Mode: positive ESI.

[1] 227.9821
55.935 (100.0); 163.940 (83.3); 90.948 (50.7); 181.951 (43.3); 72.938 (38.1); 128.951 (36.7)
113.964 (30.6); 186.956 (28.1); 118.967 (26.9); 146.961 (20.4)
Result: Reads as inorganic or metal-containing ion. (p = 0.80). Retention time: 721 s.

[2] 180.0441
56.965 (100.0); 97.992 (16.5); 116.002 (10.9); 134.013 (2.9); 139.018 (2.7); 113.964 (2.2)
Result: Likely calcium adduct ion: CaC6H10N3O+. (p = 0.90). Retention time: 725 s.

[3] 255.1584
195.138 (100.0) <C12H19O2+ (C2H4O2 lost)>; 57.071 (31.3) <C4H9+>; 109.101 (27.2) <C8H13+>; 149.133 (16.3) <C11H17+>; 139.075 (14.1) <C8H11O2+>; 95.086 (11.9) <C7H11+>
67.055 (11.1) <C5H7+>; 137.096 (10.9) <C9H13O+>; 107.086 (10.6) <C8H11+>; 151.148 (10.3) <C11H19+>
Result: C14H23O4+; most likely C14H22O4 as [M+H]+. No structure assigned. (p = 0.88). Retention time: 713 s.

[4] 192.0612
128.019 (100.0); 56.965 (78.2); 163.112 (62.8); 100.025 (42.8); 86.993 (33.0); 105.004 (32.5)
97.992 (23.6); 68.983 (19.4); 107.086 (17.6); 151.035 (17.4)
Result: No confident match or formula. Retention time: 706 s.

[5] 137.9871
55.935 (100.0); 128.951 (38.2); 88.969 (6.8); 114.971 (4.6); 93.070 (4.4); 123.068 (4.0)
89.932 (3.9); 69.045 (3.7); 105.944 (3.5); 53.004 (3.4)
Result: Reads as inorganic or metal-containing ion. (p = 0.80). Retention time: 711 s.

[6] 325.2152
93.037 (100.0); 75.027 (63.1); 105.070 (40.6) <C8H9+>; 91.055 (33.5) <C7H7+>; 325.216 (33.3) <C22H29O2+ (precursor)>; 95.050 (32.0) <C6H7O+>
142.078 (25.7) <C11H10+•>; 119.086 (25.5) <C9H11+>; 207.117 (25.3) <C16H15+>; 169.101 (24.8) <C13H13+>
Result: Ion formula C22H29O2+; adduct and structure open. (p = 0.90). Retention time: 724 s.
Ranked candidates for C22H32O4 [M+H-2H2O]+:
Iloprost, CC#CCC(C)C(O)C=CC1C(O)CC2CC(=CCCCC(=O)O)CC21, p=18%
not listed, p=82%

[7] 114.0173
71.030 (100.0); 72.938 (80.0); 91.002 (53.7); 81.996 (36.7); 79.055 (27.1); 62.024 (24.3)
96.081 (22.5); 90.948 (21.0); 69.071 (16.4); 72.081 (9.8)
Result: Unknown. Retention time: 714 s.

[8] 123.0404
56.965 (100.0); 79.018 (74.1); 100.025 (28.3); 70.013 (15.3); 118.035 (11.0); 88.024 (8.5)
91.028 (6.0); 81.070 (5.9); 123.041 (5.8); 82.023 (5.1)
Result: Unknown. Retention time: 720 s.

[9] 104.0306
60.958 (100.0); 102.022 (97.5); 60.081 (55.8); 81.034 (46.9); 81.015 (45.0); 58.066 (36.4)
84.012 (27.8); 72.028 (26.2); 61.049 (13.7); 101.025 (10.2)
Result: Not annotated. Retention time: 718 s.

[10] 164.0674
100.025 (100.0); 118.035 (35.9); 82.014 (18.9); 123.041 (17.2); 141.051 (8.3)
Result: Likely magnesium adduct ion: MgC6H10N3O+. (p = 0.56). Retention time: 731 s.

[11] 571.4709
55.055 (100.0) <C4H7+>; 69.071 (94.5) <C5H9+>; 67.055 (93.9) <C5H7+>; 79.055 (87.1) <C6H7+>; 81.070 (65.3) <C6H9+>; 93.070 (65.1) <C7H9+>
83.086 (63.5) <C6H11+>; 91.055 (59.4) <C7H7+>; 95.086 (46.1) <C7H11+>; 97.102 (45.9) <C7H13+>
Result: Tentative composition C37H63O4+. (p = 0.73). Retention time: 713 s.

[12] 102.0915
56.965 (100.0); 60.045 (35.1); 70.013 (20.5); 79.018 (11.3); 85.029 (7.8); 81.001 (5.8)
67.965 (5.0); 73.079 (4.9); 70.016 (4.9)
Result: Ion formula C5H12NO+; adduct and structure open. May be an in-source fragment. Much of the strong signal is not assigned to this ion. Retention time: 717 s.

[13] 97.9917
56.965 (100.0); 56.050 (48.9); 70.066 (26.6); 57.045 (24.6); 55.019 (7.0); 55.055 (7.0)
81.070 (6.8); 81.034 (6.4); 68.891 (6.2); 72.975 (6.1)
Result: Unknown. Retention time: 719 s.

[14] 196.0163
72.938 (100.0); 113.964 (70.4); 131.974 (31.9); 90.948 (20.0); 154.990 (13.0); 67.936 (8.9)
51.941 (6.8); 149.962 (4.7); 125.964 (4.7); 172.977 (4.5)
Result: Reads as inorganic or metal-containing ion. (p = 0.80). Retention time: 718 s.

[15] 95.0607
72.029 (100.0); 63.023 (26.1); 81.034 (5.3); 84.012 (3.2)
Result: Low-mass fragments fit 63.023 C5H3+. Retention time: 711 s.

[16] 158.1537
158.154 (100.0) <C9H20NO+ (precursor)>; 102.092 (31.6) <C5H12NO+ (C4H8 lost)>; 57.071 (20.1) <C4H9+>; 97.008 (13.8); 125.003 (9.1); 78.998 (4.0)
106.992 (2.8); 70.066 (2.7) <C4H8N+ (C5H12O lost)>; 74.938 (2.3); 56.965 (1.5)
Result: Ion formula C9H20NO+; adduct and structure open. A better scan would help confirm this. (p = 0.98). Retention time: 718 s.

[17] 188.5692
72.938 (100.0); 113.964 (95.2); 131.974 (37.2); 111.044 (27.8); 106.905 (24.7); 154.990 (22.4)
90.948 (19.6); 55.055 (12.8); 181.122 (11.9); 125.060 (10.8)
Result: Unknown. Retention time: 703 s.

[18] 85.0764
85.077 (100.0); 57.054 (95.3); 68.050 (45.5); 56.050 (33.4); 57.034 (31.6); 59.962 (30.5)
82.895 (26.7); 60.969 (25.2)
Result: C4H9N2+; most likely C4H8N2 as [M+H]+. No structure assigned. Retention time: 709 s.

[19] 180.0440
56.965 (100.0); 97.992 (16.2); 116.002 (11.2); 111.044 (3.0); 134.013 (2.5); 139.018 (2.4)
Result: Likely calcium adduct ion: CaC6H10N3O+. (p = 0.90). Retention time: 703 s.

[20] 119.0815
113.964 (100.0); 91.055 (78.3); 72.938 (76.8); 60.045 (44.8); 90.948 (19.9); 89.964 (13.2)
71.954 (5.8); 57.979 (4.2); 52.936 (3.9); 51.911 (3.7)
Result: Tentative composition C4H11N2O2+. Much of the strong signal is not assigned to this ion. Retention time: 719 s.

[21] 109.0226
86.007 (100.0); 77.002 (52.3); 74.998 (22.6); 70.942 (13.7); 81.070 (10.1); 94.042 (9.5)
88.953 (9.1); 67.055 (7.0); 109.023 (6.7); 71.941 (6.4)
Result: No confident match or formula. Retention time: 733 s.

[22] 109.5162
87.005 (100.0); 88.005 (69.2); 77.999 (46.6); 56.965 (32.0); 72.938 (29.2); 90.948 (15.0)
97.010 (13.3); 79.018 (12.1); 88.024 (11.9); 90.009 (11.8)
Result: Unassigned. Retention time: 722 s.

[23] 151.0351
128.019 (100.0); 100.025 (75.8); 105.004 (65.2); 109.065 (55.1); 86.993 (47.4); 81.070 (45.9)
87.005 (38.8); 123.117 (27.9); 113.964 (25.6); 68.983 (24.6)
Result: Unknown. Retention time: 733 s.

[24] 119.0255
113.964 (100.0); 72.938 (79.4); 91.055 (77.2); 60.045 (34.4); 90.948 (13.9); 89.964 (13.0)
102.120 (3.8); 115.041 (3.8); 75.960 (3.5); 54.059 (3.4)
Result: Not annotated. Retention time: 711 s.

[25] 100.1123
83.086 (100.0) <C6H11+ (NH3 lost)>; 55.055 (81.0) <C4H7+ (C2H7N lost)>; 83.025 (79.5); 57.045 (33.9); 100.113 (30.4) <C6H14N+ (precursor)>; 72.045 (13.2)
83.013 (10.3); 72.081 (10.2) <C4H10N+ (C2H4 lost)>; 82.029 (9.4); 58.066 (8.9) <C3H8N+ (C3H6 lost)>
Result: C6H14N+; most likely C6H13N as [M+H]+. No structure assigned. Class: Organonitrogen compounds. (p = 0.88). Retention time: 714 s.
Ranked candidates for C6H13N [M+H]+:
Cyclohexylamine, NC1CCCCC1, p=40%
not listed, p=60%

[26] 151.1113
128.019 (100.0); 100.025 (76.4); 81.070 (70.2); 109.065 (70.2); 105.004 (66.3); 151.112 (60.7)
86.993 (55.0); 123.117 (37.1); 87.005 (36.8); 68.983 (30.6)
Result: Ion formula C10H15O+; adduct and structure open. Much of the strong signal is not assigned to this ion. Retention time: 727 s.

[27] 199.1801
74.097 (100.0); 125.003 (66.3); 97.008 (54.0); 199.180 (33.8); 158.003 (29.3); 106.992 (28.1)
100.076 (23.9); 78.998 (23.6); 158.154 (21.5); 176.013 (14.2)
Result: C11H23N2O+; most likely C11H22N2O as [M+H]+. No structure assigned. Much of the strong signal is not assigned to this ion. Retention time: 718 s.

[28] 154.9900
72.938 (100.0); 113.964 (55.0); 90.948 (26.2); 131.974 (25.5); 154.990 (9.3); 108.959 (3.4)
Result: Reads as inorganic or metal-containing ion. (p = 0.80). Retention time: 711 s.

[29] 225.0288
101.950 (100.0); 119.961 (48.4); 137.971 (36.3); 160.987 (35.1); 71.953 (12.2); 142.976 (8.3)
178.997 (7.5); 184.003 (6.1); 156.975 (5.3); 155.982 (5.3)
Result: Reads as inorganic or metal-containing ion. (p = 0.80). Retention time: 728 s.

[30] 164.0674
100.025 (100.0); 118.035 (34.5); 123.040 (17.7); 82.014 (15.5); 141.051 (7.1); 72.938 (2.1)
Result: Likely magnesium adduct ion: MgC6H10N3O+. (p = 0.56). Retention time: 708 s.

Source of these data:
Organism: Arabidopsis thaliana
Mass spectrometer: Q Exactive
Study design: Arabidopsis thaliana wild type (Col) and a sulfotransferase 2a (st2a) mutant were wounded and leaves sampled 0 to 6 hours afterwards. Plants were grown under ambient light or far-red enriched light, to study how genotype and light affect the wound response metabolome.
Treatment: wounding
Setting: far-red enriched light
Extract: methanol-water (1:1)
Method: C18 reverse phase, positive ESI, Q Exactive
Time: 6 h after wounding
Genotype: wild type (Col)
Material: leaves
Data set: Athaliana WT mutant 0-6h positive mode
MassIVE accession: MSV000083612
